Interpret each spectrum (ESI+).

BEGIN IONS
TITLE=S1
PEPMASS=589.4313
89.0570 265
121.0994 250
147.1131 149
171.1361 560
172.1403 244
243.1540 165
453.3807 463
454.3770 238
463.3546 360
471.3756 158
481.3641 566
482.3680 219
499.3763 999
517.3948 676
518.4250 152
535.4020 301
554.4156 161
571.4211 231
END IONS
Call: Neutral losses: H2O to 571.4211. Observed at 5.0 min.

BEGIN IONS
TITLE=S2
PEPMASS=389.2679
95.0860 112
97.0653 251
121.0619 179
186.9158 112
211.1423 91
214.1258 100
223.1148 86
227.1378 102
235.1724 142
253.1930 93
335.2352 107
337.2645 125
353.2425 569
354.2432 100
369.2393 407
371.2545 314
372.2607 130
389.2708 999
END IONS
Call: Neutral losses: 3 H2O to 335.2352. Small ions: 97.0653 C6H9O+, 95.0860 C7H11+. Observed at 5.0 min.

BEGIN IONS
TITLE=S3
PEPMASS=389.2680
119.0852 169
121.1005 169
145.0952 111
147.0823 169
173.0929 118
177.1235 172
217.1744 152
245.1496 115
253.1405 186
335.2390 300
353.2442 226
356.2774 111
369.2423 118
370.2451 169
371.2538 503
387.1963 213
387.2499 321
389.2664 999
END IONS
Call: Ion formula C24H37O4+; adduct and structure open. This scan alone may not settle the call. Observed at 5.0 min.

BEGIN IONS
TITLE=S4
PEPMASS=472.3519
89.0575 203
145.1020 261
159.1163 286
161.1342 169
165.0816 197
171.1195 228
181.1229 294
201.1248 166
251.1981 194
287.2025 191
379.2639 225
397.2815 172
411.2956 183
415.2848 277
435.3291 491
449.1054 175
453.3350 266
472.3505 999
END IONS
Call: Small ions: 159.1163 C12H15+. Observed at 5.0 min.

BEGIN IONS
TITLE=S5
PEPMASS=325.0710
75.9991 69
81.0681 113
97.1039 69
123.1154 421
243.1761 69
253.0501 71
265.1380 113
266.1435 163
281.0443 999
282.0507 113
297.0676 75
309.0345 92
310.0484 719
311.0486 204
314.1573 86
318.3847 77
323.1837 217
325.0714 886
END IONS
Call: [M+H]+ of C18H12O6; best candidate, uncertain: Sterigmatocystin, COc1cc2c(c3oc4cccc(O)c4c(=O)c13)C1C=COC1O2. Observed at 5.0 min.
Chance of each structure for C18H12O6 [M+H]+: 57% Sterigmatocystin, COc1cc2c(c3oc4cccc(O)c4c(=O)c13)C1C=COC1O2; 5% 4-(furan-3-yl)-3,8-dihydroxy-1-methoxyxanthen-9-one, COc1cc(O)c(-c2ccoc2)c2oc3cccc(O)c3c(=O)c12; 38% none of these
Peak assignments: 253.0501 C15H9O4+ (C3H4O2 lost); 281.0443 C16H9O5+ (C2H4O lost); 282.0507 C16H10O5+•; 310.0484 C17H10O6+•; 325.0714 C18H13O6+ (precursor)

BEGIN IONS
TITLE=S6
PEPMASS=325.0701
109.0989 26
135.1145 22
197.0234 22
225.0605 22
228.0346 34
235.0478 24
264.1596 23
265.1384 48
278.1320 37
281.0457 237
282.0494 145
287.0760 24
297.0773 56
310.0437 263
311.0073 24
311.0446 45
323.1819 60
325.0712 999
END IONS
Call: Ion formula C18H13O6+; adduct and structure open. This scan alone may not settle the call. Observed at 5.1 min.

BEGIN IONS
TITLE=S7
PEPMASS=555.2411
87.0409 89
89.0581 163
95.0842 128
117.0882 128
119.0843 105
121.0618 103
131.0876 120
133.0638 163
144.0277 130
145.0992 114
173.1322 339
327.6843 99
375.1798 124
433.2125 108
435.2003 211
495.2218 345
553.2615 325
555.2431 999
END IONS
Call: Best ion formula, uncertain: C25H40NaO12+. Observed at 5.1 min.

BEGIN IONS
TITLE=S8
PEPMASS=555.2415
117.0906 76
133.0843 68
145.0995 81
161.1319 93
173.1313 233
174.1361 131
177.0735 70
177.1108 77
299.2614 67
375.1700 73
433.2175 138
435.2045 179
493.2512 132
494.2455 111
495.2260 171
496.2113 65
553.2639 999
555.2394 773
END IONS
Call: Best ion formula, uncertain: C25H40NaO12+. This scan alone may not settle the call. Observed at 5.1 min.

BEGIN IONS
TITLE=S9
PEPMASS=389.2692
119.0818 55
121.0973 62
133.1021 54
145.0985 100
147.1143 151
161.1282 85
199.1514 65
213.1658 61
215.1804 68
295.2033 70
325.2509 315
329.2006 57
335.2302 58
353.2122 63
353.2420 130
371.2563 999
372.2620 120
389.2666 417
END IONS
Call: Ion formula C24H37O4+; adduct and structure open. This scan alone may not settle the call. Observed at 5.1 min.
Chance of each structure for C24H36O4 [M+H]+: 19% 3,12-Diketocholanic acid, CC(CCC(=O)O)C1CCC2C3CCC4CC(=O)CCC4(C)C3CC(=O)C12C; 3% 3alpha-Hydroxy-12-oxo-5beta-chol-7-en-24-oic Acid, CC(CCC(=O)O)C1CCC2C3=CCC4CC(O)CCC4(C)C3CC(=O)C21C; 78% none of these
Peak assignments: 295.2033 C21H27O+ (C3H10O3 lost); 325.2509 C23H33O+ (CH2O2 + H2O lost); 371.2563 C24H35O3+ (H2O lost); 389.2666 C24H37O4+ (precursor)

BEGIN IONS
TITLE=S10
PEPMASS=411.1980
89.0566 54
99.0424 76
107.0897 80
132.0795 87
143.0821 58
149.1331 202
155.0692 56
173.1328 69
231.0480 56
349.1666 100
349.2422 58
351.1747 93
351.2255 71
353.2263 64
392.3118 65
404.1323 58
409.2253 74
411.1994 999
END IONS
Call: Best ion formula, uncertain: C19H32NaO8+. This scan alone may not settle the call. Observed at 5.1 min.

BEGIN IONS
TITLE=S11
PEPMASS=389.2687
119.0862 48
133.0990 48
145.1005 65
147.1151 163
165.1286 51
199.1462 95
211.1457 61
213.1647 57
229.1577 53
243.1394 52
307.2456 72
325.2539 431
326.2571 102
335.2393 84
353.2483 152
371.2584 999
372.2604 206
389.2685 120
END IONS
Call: [M+H]+ of C24H36O4; best candidate, uncertain: 3,12-Diketocholanic acid, CC(CCC(=O)O)C1CCC2C3CCC4CC(=O)CCC4(C)C3CC(=O)C12C. Likely class: Steroids and steroid derivatives. This scan alone may not settle the call. Observed at 5.1 min.
Chance of each structure for C24H36O4 [M+H]+: 52% 3,12-Diketocholanic acid, CC(CCC(=O)O)C1CCC2C3CCC4CC(=O)CCC4(C)C3CC(=O)C12C; 3% 3,11-Dioxo-5beta-cholan-24-oic Acid, CC(CCC(=O)O)C1CCC2C3CCC4CC(=O)CCC4(C)C3C(=O)CC12C; 3% 7,12-Dioxo-5beta-cholan-24-oic acid, CC(CCC(=O)O)C1CCC2C3C(=O)CC4CCCCC4(C)C3CC(=O)C12C; 42% none of these
Peak assignments: 119.0862 C9H11+; 145.1005 C11H13+; 213.1647 C16H21+; 229.1577 C16H21O+; 325.2539 C23H33O+ (CH2O2 + H2O lost); 353.2483 C24H33O2+ (2 H2O lost); 371.2584 C24H35O3+ (H2O lost); 389.2685 C24H37O4+ (precursor)

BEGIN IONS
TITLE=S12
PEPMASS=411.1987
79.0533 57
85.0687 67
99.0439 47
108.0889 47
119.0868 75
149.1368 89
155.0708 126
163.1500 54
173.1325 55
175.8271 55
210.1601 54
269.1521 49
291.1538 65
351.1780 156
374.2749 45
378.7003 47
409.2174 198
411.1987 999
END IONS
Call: Best ion formula, uncertain: C19H32NaO8+. Observed at 5.1 min.

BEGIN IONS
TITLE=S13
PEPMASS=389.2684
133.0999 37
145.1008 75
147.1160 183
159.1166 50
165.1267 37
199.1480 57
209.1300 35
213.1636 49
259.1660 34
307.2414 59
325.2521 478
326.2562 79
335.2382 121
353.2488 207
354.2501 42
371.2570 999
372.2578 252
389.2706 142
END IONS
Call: Tentatively 3,12-Diketocholanic acid, CC(CCC(=O)O)C1CCC2C3CCC4CC(=O)CCC4(C)C3CC(=O)C12C or a related isomer (C24H36O4, [M+H]+). Likely class: Steroids and steroid derivatives. Observed at 5.1 min.
Chance of each structure for C24H36O4 [M+H]+: 32% 3,12-Diketocholanic acid, CC(CCC(=O)O)C1CCC2C3CCC4CC(=O)CCC4(C)C3CC(=O)C12C; 5% 7,12-Dioxo-5beta-cholan-24-oic acid, CC(CCC(=O)O)C1CCC2C3C(=O)CC4CCCCC4(C)C3CC(=O)C12C; 63% none of these
Peak assignments: 145.1008 C11H13+; 147.1160 C11H15+; 159.1166 C12H15+; 199.1480 C15H19+; 213.1636 C16H21+; 307.2414 C23H31+ (CH6O4 lost); 325.2521 C23H33O+ (CH2O2 + H2O lost); 335.2382 C24H31O+ (3 H2O lost); 353.2488 C24H33O2+ (2 H2O lost); 371.2570 C24H35O3+ (H2O lost); 389.2706 C24H37O4+ (precursor)

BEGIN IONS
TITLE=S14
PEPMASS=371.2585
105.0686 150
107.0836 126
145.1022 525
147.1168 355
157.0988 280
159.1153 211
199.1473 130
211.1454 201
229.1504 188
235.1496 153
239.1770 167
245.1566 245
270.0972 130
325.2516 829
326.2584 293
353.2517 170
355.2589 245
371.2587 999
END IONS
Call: Ion formula C24H35O3+; adduct and structure open. This scan alone may not settle the call. Observed at 5.1 min.

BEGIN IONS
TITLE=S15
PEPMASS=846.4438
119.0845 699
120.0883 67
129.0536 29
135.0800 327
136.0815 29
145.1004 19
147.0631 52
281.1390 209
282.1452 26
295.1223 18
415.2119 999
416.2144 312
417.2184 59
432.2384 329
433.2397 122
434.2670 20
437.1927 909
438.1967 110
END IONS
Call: Best ion formula, uncertain: C48H64NO12+. This ion alone may not settle the call. Observed at 5.2 min.
Peak assignments: 119.0845 C9H11+; 135.0800 C9H11O+; 281.1390 C15H21O5+; 415.2119 C24H31O6+; 432.2384 C24H34NO6+; 437.1927 C26H29O6+

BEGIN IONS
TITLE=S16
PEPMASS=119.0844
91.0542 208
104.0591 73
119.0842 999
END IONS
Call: Best ion formula, uncertain: C9H11+. Observed at 5.2 min.
Peak assignments: 91.0542 C7H7+ (C2H4 lost); 119.0842 C9H11+ (precursor)

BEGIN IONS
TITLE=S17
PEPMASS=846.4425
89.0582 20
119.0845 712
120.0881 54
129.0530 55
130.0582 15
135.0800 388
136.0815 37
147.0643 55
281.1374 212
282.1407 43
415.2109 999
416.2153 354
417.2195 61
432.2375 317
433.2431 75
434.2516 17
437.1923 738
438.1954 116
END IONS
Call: Best ion formula, uncertain: C48H64NO12+. This ion alone may not settle the call. Observed at 5.2 min.
Peak assignments: 119.0845 C9H11+; 135.0800 C9H11O+; 147.0643 C6H11O4+; 281.1374 C15H21O5+; 415.2109 C24H31O6+; 432.2375 C24H34NO6+; 437.1923 C26H29O6+

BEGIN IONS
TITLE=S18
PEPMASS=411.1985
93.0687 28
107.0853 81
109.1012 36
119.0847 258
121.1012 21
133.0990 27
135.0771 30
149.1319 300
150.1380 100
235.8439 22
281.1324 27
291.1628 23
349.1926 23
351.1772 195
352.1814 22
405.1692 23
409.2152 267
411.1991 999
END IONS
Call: Likely formula C19H32O8 ([M+Na]+, ion C19H32NaO8+). Observed at 5.2 min.
Peak assignments: 93.0687 C7H9+; 107.0853 C8H11+; 109.1012 C8H13+; 119.0847 C9H11+; 121.1012 C9H13+; 135.0771 C7H12NaO+; 149.1319 C11H17+; 351.1772 C17H28NaO6+ (C2H4O2 lost); 411.1991 C19H32NaO8+ (precursor)

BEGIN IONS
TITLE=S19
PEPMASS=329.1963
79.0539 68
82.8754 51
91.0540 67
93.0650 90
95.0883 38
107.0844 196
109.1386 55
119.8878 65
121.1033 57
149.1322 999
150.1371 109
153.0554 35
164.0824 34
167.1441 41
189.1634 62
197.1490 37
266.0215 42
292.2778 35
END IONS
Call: Likely formula C17H28O6 ([M+H]+, ion C17H29O6+). This scan alone may not settle the call. Observed at 5.2 min.
Peak assignments: 79.0539 C6H7+; 91.0540 C7H7+; 107.0844 C8H11+; 149.1322 C11H17+; 189.1634 C14H21+

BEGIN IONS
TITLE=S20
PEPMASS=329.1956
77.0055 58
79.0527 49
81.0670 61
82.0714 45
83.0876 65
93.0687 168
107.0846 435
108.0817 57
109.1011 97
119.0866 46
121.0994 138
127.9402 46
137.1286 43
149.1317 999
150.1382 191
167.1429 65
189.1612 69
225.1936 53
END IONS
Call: Likely formula C17H28O6 ([M+H]+, ion C17H29O6+). This scan alone may not settle the call. Observed at 5.2 min.
Peak assignments: 93.0687 C7H9+; 107.0846 C8H11+; 109.1011 C8H13+; 149.1317 C11H17+; 167.1429 C11H19O+

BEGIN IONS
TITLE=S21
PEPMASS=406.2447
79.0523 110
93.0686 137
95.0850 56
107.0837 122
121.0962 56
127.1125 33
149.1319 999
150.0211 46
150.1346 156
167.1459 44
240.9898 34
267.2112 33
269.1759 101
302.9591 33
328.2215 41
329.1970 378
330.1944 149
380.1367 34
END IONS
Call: Best ion formula, uncertain: C19H36NO8+. This scan alone may not settle the call. Observed at 5.2 min.
Peak assignments: 95.0850 C7H11+; 149.1319 C11H17+; 269.1759 C15H25O4+; 329.1970 C17H29O6+ (C2H7NO2 lost)

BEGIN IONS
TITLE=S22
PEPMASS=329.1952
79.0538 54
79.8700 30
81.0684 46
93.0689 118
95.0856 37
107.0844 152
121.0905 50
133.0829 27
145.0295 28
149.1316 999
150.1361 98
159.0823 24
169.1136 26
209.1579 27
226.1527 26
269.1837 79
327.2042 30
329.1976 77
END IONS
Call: Likely formula C17H28O6 ([M+H]+, ion C17H29O6+). This scan alone may not settle the call. Observed at 5.2 min.
Peak assignments: 79.0538 C6H7+; 93.0689 C7H9+; 107.0844 C8H11+; 149.1316 C11H17+; 329.1976 C17H29O6+ (precursor)

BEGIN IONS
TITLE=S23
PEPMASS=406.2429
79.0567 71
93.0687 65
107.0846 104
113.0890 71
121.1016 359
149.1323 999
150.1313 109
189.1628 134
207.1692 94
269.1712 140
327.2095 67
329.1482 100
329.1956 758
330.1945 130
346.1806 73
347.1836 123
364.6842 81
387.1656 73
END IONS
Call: Best ion formula, uncertain: C19H36NO8+. This scan alone may not settle the call. Observed at 5.3 min.
Peak assignments: 93.0687 C7H9+; 107.0846 C8H11+; 121.1016 C9H13+; 149.1323 C11H17+; 189.1628 C14H21+; 329.1956 C17H29O6+ (C2H7NO2 lost)

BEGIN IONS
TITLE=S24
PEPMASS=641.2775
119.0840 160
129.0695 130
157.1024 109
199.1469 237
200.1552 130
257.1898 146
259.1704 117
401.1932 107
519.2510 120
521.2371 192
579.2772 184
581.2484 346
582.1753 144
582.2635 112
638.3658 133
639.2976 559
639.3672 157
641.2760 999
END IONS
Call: Small ions: 129.0695 C10H9+. Observed at 5.3 min.

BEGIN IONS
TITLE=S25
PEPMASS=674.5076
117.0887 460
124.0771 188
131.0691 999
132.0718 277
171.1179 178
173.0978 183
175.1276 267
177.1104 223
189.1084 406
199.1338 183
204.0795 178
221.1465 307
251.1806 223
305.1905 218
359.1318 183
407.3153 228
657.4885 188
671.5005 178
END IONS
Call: Best ion formula, uncertain: C33H72NO12+. This scan alone may not settle the call. Observed at 5.3 min.

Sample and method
Sample origin: Homo sapiens
Mass spectrometer: maXis
Study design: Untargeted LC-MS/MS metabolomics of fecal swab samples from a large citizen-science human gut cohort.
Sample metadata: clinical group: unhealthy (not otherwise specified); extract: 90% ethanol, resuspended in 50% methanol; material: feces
Project: AmericanGut3K dataset
Tags: Fecal
Accession: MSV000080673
